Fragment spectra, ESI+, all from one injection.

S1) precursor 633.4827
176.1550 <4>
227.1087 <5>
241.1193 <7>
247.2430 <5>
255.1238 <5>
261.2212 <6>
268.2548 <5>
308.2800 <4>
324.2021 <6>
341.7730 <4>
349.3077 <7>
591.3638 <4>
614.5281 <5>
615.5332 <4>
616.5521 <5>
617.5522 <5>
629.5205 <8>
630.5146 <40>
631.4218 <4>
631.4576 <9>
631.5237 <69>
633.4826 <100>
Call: No confident formula. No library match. Elutes at 14.5 min.

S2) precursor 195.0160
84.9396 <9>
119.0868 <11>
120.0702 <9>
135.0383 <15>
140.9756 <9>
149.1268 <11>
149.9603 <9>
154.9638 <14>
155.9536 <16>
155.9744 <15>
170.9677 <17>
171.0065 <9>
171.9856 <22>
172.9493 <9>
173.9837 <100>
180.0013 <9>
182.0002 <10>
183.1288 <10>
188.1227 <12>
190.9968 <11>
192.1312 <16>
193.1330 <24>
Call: No confident formula. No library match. Elutes at 14.8 min.

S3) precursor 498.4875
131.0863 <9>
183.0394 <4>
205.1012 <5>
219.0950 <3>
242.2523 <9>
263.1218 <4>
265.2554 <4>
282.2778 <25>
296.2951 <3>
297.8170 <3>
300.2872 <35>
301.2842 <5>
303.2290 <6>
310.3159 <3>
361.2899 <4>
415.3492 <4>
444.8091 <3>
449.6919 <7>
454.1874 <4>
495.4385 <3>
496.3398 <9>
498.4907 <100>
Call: Formula candidates: C31H64NO3+ (score 0.29, explains 30%). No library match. Elutes at 11.9 min.

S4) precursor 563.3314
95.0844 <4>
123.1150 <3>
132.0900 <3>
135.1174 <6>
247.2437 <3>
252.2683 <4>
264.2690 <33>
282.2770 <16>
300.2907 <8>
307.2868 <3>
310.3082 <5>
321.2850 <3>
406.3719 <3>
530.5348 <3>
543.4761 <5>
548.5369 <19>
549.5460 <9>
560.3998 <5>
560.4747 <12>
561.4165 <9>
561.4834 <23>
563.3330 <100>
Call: Fragments with one fitting formula: 95.0844 C7H11+. No confident formula. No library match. Elutes at 11.6 min.

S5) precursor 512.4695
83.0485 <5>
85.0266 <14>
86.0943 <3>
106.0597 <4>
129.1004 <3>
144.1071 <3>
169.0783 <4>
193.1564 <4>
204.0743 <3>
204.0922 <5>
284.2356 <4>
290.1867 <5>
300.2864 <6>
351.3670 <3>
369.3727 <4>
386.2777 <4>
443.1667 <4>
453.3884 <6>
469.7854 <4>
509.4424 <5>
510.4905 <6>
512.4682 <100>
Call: No confident formula. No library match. Elutes at 11.7 min.

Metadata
Organism or sample type: Mus musculus
MS platform: maXis
Preparation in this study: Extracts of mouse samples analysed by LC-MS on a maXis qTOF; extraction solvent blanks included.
Sample: genotype: Iga knockout; model: MUP-uPA
Title: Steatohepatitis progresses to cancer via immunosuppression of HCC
Tags: HCC, NAFLD, NASH
Repository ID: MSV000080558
